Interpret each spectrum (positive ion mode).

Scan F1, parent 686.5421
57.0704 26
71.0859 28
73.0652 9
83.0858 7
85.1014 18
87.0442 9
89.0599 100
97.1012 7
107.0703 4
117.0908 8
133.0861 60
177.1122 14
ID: [M+NH4]+ of C35H72O11; a weak lead is CCCCCCCCCCCCCCCOCCOCCOCCOCCOCCOCCOCCOCCOCCOCCO or something close to it. tR 399 s.
Fragment ions: 57.0704 = C4H9+; 71.0859 = C5H11+; 73.0652 = C4H9O+; 83.0858 = C6H11+; 85.1014 = C6H13+; 87.0442 = C4H7O2+; 89.0599 = C4H9O2+; 97.1012 = C7H13+; 107.0703 = C4H11O3+; 117.0908 = C6H13O2+; 133.0861 = C6H13O3+; 177.1122 = C8H17O4+
Structure candidates for C35H72O11 [M+NH4]+, most likely first: CCCCCCCCCCCCCCCOCCOCCOCCOCCOCCOCCOCCOCCOCCOCCO: 0.40; something else: 0.60

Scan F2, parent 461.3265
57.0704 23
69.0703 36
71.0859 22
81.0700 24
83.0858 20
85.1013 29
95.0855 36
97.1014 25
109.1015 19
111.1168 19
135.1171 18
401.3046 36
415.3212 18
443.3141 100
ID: Ion formula C28H45O5+; adduct and structure open. tR 400 s.
Fragment ions: 57.0704 = C4H9+; 69.0703 = C5H9+; 71.0859 = C5H11+; 81.0700 = C6H9+; 83.0858 = C6H11+; 85.1013 = C6H13+; 95.0855 = C7H11+; 97.1014 = C7H13+; 109.1015 = C8H13+; 111.1168 = C8H15+; 135.1171 = C10H15+; 401.3046 = C26H41O3+ (loss of C2H4O2); 415.3212 = C27H43O3+ (loss of CH2O2)

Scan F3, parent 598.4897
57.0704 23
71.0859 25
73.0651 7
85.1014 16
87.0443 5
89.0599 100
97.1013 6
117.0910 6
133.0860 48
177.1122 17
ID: [M+NH4]+ of C31H64O9; a weak lead is CCCCCCCCCCCCCCCOCCOCCOCCOCCOCCOCCOCCOCCO or something close to it. tR 400 s.
Fragment ions: 57.0704 = C4H9+; 71.0859 = C5H11+; 73.0651 = C4H9O+; 85.1014 = C6H13+; 87.0443 = C4H7O2+; 97.1013 = C7H13+; 117.0910 = C6H13O2+
Structure candidates for C31H64O9 [M+NH4]+, most likely first: CCCCCCCCCCCCCCCOCCOCCOCCOCCOCCOCCOCCOCCO: 0.65; something else: 0.35

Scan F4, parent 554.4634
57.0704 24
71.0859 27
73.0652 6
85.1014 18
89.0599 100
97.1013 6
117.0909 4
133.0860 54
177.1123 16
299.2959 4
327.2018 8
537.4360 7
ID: [M+NH4]+ of C29H60O8; a weak lead is CCCCCCCCCCCCCCCOCCOCCOCCOCCOCCOCCOCCO or something close to it. tR 401 s.
Fragment ions: 57.0704 = C4H9+; 71.0859 = C5H11+; 73.0652 = C4H9O+; 85.1014 = C6H13+; 97.1013 = C7H13+; 117.0909 = C6H13O2+; 299.2959 = C19H39O2+; 327.2018 = C14H31O8+; 537.4360 = C29H61O8+ (loss of NH3)
Structure candidates for C29H60O8 [M+NH4]+, most likely first: CCCCCCCCCCCCCCCOCCOCCOCCOCCOCCOCCOCCO: 0.65; something else: 0.35

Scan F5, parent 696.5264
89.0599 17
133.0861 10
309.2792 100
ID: [M+NH4]+ of C36H70O11; a weak lead is CCCCCCCCC=CCCCCCCCC(=O)OCCOCCOCCOCCOCCOCCOCCOCCOCCO or something close to it. tR 402 s.
Fragment ions: 89.0599 = C4H9O2+; 133.0861 = C6H13O3+; 309.2792 = C20H37O2+
Structure candidates for C36H70O11 [M+NH4]+, most likely first: CCCCCCCCC=CCCCCCCCC(=O)OCCOCCOCCOCCOCCOCCOCCOCCOCCO: 0.65; something else: 0.35

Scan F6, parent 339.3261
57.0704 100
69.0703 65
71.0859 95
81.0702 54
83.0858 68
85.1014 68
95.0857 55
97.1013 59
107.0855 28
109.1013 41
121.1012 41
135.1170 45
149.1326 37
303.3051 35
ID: [M+H-H2O]+ of C22H44O3; a weak lead is 8-hydroxydocosanoic acid, CCCCCCCCCCCCCCC(O)CCCCCCC(=O)O or something close to it. Class: Fatty Acyls. tR 402 s.
Fragment ions: 57.0704 = C4H9+; 69.0703 = C5H9+; 71.0859 = C5H11+; 81.0702 = C6H9+; 83.0858 = C6H11+; 85.1014 = C6H13+; 95.0857 = C7H11+; 97.1013 = C7H13+; 107.0855 = C8H11+; 109.1013 = C8H13+; 121.1012 = C9H13+; 135.1170 = C10H15+; 149.1326 = C11H17+; 303.3051 = C22H39+ (loss of 2 H2O)

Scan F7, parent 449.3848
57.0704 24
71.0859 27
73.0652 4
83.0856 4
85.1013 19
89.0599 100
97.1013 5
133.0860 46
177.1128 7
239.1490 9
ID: [M+H]+ of C25H52O6; a weak lead is CCCCCCCCCCCCCCCOCCOCCOCCOCCOCCO or something close to it. tR 404 s.
Fragment ions: 57.0704 = C4H9+; 71.0859 = C5H11+; 73.0652 = C4H9O+; 83.0856 = C6H11+; 85.1013 = C6H13+; 97.1013 = C7H13+; 239.1490 = C10H23O6+
Structure candidates for C25H52O6 [M+H]+, most likely first: CCCCCCCCCCCCCCCOCCOCCOCCOCCOCCO: 0.63; something else: 0.37

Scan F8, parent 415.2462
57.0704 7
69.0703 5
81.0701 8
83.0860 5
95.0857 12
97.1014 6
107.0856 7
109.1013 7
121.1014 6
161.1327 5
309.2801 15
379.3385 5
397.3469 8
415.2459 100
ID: Best ion formula, uncertain: C23H36NaO5+. tR 407 s.
Fragment ions: 57.0704 = C4H9+; 69.0703 = C5H9+; 81.0701 = C6H9+; 83.0860 = C6H11+; 95.0857 = C7H11+; 97.1014 = C7H13+; 107.0856 = C8H11+; 109.1013 = C8H13+; 121.1014 = C9H13+; 161.1327 = C12H17+; 415.2459 = precursor

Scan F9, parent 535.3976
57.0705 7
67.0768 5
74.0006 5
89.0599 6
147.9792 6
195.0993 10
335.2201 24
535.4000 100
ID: Best ion formula, uncertain: C30H56NaO6+. tR 407 s.
Fragment ions: 57.0705 = C4H9+; 195.0993 = C9H16NaO3+; 335.2201 = C18H32NaO4+; 535.4000 = precursor

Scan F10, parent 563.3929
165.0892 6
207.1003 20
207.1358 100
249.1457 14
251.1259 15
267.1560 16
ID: Ranked ion formulas (unconfirmed): C31H56NaO7+, score 0.09. tR 408 s.

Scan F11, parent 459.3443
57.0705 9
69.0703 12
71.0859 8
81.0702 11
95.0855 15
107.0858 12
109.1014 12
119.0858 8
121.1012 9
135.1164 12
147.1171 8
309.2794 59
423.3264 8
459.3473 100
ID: Fragments with one fitting formula: 147.1171 C11H15+, 135.1164 C10H15+, 121.1012 C9H13+, 119.0858 C9H11+, 109.1014 C8H13+, 107.0858 C8H11+, 95.0855 C7H11+, 81.0702 C6H9+, 71.0859 C5H11+, 69.0703 C5H9+, 57.0705 C4H9+. tR 408 s.

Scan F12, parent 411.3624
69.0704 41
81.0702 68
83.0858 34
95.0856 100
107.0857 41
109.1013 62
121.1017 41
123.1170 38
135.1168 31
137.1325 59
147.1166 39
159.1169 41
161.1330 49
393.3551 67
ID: Fragments with one fitting formula: 161.1330 C12H17+, 159.1169 C12H15+, 147.1166 C11H15+, 137.1325 C10H17+, 135.1168 C10H15+, 123.1170 C9H15+, 121.1017 C9H13+, 109.1013 C8H13+, 107.0857 C8H11+, 95.0856 C7H11+, 83.0858 C6H11+, 81.0702 C6H9+, 69.0704 C5H9+. tR 410 s.

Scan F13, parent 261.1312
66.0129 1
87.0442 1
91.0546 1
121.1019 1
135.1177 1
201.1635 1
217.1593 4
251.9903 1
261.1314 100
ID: Ion formula C10H22NaO6+; adduct and structure open. This ion alone may not settle the call. tR 411 s.

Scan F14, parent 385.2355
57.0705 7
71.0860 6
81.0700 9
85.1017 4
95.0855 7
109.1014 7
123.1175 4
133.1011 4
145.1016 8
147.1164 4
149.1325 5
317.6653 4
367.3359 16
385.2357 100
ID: Best ion formula, uncertain: C22H34NaO4+. tR 414 s.
Fragment ions: 57.0705 = C4H9+; 71.0860 = C5H11+; 81.0700 = C6H9+; 85.1017 = C6H13+; 95.0855 = C7H11+; 109.1014 = C8H13+; 123.1175 = C9H15+; 133.1011 = C10H13+; 145.1016 = C11H13+; 147.1164 = C11H15+; 149.1325 = C11H17+; 385.2357 = precursor

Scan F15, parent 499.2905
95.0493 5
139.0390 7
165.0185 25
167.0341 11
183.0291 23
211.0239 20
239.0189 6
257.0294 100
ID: Ranked ion formulas (unconfirmed): C26H43O9+, score 0.85. If C26H43O9+: fragment formulas: 257.0294 C10H9O8+, 239.0189 C10H7O7+, 211.0239 C9H7O6+, 183.0291 C8H7O5+, 167.0341 C8H7O4+, 165.0185 C8H5O4+, 139.0390 C7H7O3+, 95.0493 C6H7O+. tR 414 s.

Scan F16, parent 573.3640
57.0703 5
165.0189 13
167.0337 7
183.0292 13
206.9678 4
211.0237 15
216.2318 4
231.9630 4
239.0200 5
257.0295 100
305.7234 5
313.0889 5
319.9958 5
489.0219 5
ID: Best ion formula, uncertain: C30H53O10+. This ion alone may not settle the call. tR 415 s.
Fragment ions: 57.0703 = C4H9+; 165.0189 = C8H5O4+; 167.0337 = C8H7O4+; 183.0292 = C8H7O5+; 211.0237 = C9H7O6+; 257.0295 = C10H9O8+

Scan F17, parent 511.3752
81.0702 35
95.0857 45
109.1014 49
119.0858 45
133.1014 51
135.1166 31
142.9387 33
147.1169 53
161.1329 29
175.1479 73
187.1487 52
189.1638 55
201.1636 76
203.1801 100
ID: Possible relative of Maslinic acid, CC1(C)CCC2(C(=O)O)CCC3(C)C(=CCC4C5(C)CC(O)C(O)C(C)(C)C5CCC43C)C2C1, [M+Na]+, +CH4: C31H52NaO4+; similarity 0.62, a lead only. Ranked ion formulas (unconfirmed): C28H51N2O6+, score 0.36; C31H52NaO4+, score 0.11. Fragments with one fitting formula: 161.1329 C12H17+, 147.1169 C11H15+, 135.1166 C10H15+, 133.1014 C10H13+, 119.0858 C9H11+, 109.1014 C8H13+, 95.0857 C7H11+, 81.0702 C6H9+. tR 419 s.

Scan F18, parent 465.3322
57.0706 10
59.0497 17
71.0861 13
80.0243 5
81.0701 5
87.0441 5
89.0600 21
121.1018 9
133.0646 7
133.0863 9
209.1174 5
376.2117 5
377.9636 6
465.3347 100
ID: Fragments with one fitting formula: 133.0863 C6H13O3+, 121.1018 C9H13+, 89.0600 C4H9O2+, 87.0441 C4H7O2+, 81.0701 C6H9+, 80.0243 C3H2N3+, 71.0861 C5H11+, 59.0497 C3H7O+, 57.0706 C4H9+. Often a marker: 133.0863 (polyethylene glycol unit), 89.0600 (polyethylene glycol unit); isomers are possible. tR 419 s.

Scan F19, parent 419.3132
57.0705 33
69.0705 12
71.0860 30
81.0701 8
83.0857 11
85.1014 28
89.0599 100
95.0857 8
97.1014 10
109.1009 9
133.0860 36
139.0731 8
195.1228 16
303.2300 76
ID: Ion C24H44NaO4+, likely [M+Na]+ of C24H44O4; structure open. tR 420 s.
Fragment ions: 57.0705 = C4H9+; 69.0705 = C5H9+; 71.0860 = C5H11+; 81.0701 = C6H9+; 83.0857 = C6H11+; 85.1014 = C6H13+; 95.0857 = C7H11+; 97.1014 = C7H13+; 109.1009 = C8H13+; 139.0731 = C6H12NaO2+; 303.2300 = C18H32NaO2+
Structure candidates for C24H44O4 [M+Na]+, most likely first: 8-hexanoyloxyoctadec-9-enoic acid, CCCCCCCCC=CC(CCCCCCC(=O)O)OC(=O)CCCCC: 0.30; 12-hexanoyloxyoctadec-9-enoic acid, CCCCCCC(CC=CCCCCCCCC(=O)O)OC(=O)CCCCC: 0.10; 2-hexanoyloxyoctadec-9-enoic acid, CCCCCCCCC=CCCCCCCC(OC(=O)CCCCC)C(=O)O: 0.04; something else: 0.56

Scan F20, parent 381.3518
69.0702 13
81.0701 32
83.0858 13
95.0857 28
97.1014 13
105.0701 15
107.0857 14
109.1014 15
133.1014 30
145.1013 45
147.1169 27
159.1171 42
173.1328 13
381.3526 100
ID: Ion C28H45+, likely [M+H-2H2O]+ of C28H48O2; structure open. tR 428 s.
Fragment ions: 69.0702 = C5H9+; 81.0701 = C6H9+; 83.0858 = C6H11+; 95.0857 = C7H11+; 97.1014 = C7H13+; 105.0701 = C8H9+; 107.0857 = C8H11+; 109.1014 = C8H13+; 133.1014 = C10H13+; 145.1013 = C11H13+; 147.1169 = C11H15+; 159.1171 = C12H15+; 173.1328 = C13H17+; 381.3526 = precursor

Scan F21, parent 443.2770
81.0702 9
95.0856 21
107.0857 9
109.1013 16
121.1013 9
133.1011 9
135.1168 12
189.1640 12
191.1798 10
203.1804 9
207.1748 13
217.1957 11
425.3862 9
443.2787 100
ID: Best ion formula, uncertain: C25H40NaO5+. tR 429 s.
Fragment ions: 81.0702 = C6H9+; 95.0856 = C7H11+; 107.0857 = C8H11+; 109.1013 = C8H13+; 121.1013 = C9H13+; 133.1011 = C10H13+; 135.1168 = C10H15+; 189.1640 = C14H21+; 191.1798 = C14H23+; 203.1804 = C15H23+; 207.1748 = C14H23O+; 217.1957 = C16H25+; 443.2787 = precursor

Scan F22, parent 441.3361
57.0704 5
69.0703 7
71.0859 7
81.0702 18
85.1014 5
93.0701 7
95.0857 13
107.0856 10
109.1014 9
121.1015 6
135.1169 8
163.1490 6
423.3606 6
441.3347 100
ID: Best ion formula, uncertain: C29H45O3+. A better scan would help confirm this. tR 434 s.
Fragment ions: 57.0704 = C4H9+; 69.0703 = C5H9+; 71.0859 = C5H11+; 81.0702 = C6H9+; 85.1014 = C6H13+; 93.0701 = C7H9+; 95.0857 = C7H11+; 107.0856 = C8H11+; 109.1014 = C8H13+; 121.1015 = C9H13+; 135.1169 = C10H15+; 163.1490 = C12H19+; 441.3347 = precursor

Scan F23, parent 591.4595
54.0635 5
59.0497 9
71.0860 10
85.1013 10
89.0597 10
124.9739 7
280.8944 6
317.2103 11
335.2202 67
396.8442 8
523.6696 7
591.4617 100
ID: Ion C34H64NaO6+, likely [M+Na]+ of C34H64O6; structure open. tR 434 s.
Fragment ions: 59.0497 = C3H7O+; 71.0860 = C5H11+; 85.1013 = C6H13+; 335.2202 = C18H32NaO4+; 591.4617 = precursor

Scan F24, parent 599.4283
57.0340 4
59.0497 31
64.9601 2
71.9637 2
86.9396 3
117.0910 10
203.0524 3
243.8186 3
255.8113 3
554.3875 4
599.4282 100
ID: Fragments with one fitting formula: 117.0910 C6H13O2+, 59.0497 C3H7O+, 57.0340 C3H5O+. tR 438 s.

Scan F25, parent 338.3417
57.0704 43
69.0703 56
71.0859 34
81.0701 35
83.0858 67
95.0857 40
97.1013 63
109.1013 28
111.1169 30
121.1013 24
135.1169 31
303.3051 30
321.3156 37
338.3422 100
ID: Ion C22H44NO+, likely [M+H]+ of C22H43NO; structure open. tR 439 s.
Fragment ions: 57.0704 = C4H9+; 69.0703 = C5H9+; 71.0859 = C5H11+; 81.0701 = C6H9+; 83.0858 = C6H11+; 95.0857 = C7H11+; 97.1013 = C7H13+; 109.1013 = C8H13+; 111.1169 = C8H15+; 121.1013 = C9H13+; 135.1169 = C10H15+; 303.3051 = C22H39+ (loss of H2O + NH3); 321.3156 = C22H41O+ (loss of NH3); 338.3422 = precursor

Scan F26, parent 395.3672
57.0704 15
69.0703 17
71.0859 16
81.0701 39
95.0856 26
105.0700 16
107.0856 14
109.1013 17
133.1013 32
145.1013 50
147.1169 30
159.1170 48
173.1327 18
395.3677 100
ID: Ion C29H47+, likely [M+H-2H2O]+ of C29H50O2; structure open. tR 440 s.
Fragment ions: 57.0704 = C4H9+; 69.0703 = C5H9+; 71.0859 = C5H11+; 81.0701 = C6H9+; 95.0856 = C7H11+; 105.0700 = C8H9+; 107.0856 = C8H11+; 109.1013 = C8H13+; 133.1013 = C10H13+; 145.1013 = C11H13+; 147.1169 = C11H15+; 159.1170 = C12H15+; 173.1327 = C13H17+; 395.3677 = precursor

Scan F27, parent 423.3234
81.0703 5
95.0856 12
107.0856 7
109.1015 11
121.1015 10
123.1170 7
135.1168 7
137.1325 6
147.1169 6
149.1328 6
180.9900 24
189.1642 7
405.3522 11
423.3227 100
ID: Ion C27H44NaO2+, likely [M+Na]+ of C27H44O2; structure open. tR 441 s.
Fragment ions: 81.0703 = C6H9+; 95.0856 = C7H11+; 107.0856 = C8H11+; 109.1015 = C8H13+; 121.1015 = C9H13+; 123.1170 = C9H15+; 135.1168 = C10H15+; 137.1325 = C10H17+; 147.1169 = C11H15+; 149.1328 = C11H17+; 189.1642 = C14H21+; 423.3227 = precursor
Structure candidates for C27H44O2 [M+Na]+, most likely first: alfacalcidol, C=C1C(=CC=C2CCCC3(C)C2CCC3C(C)CCCC(C)C)CC(O)CC1O: 0.27; Calcidiol, C=C1CCC(O)CC1=CC=C1CCCC2(C)C1CCC2C(C)CCCC(C)(C)O: 0.17; 7-Oxocholesterol, CC(C)CCCC(C)C1CCC2C3C(=O)C=C4CC(O)CCC4(C)C3CCC12C: 0.04; C=C1CCC(O)CC1=CC=C1CCCC2(C)C1CCC2C(C)CCC(O)C(C)C: 0.04; 22-Hydroxyvitamin D3, C=C1CCC(O)CC1=CC=C1CCCC2(C)C1CCC2C(C)C(O)CCC(C)C: 0.03; something else: 0.45

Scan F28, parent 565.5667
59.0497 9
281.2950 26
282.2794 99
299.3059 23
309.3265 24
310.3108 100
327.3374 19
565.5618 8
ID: [M+H]+ of C36H72N2O2; probably N-[2-(hexadecanoylamino)ethyl]octadecanamide, CCCCCCCCCCCCCCCCCC(=O)NCCNC(=O)CCCCCCCCCCCCCCC or a near isomer. tR 460 s.
Fragment ions: 59.0497 = C3H7O+; 281.2950 = C18H37N2+; 282.2794 = C18H36NO+; 299.3059 = C18H39N2O+; 309.3265 = C20H41N2+; 310.3108 = C20H40NO+; 327.3374 = C20H43N2O+; 565.5618 = precursor
Structure candidates for C36H72N2O2 [M+H]+, most likely first: N-[2-(hexadecanoylamino)ethyl]octadecanamide, CCCCCCCCCCCCCCCCCC(=O)NCCNC(=O)CCCCCCCCCCCCCCC: 0.73; something else: 0.27

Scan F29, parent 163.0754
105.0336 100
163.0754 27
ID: Ion C10H11O2+, likely [M+H]+ of C10H10O2; structure open. tR 494 s.
Fragment ions: 105.0336 = C7H5O+ (loss of C3H6O); 163.0754 = precursor
Structure candidates for C10H10O2 [M+H]+, most likely first: Benzoylacetone, CC(=O)CC(=O)c1ccccc1: 0.30; Allyl benzoate, C=CCOC(=O)c1ccccc1: 0.19; 1-(7-methoxycyclohepta-1,3,4,6-tetraen-1-yl)ethanone, COC1=CC=C=CC=C1C(C)=O: 0.06; something else: 0.45

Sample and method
Species: Homo sapiens
Acquired on: Q Exactive
Sample: treatment: bacteriophage therapy with antibiotics; material: saliva swab; time: day 10; extract: methanol-water (4:1); clinical group: Staphylococcus aureus device infection; method: C18 reverse phase, positive ESI, Q Exactive
Title: Bacteriophage
MassIVE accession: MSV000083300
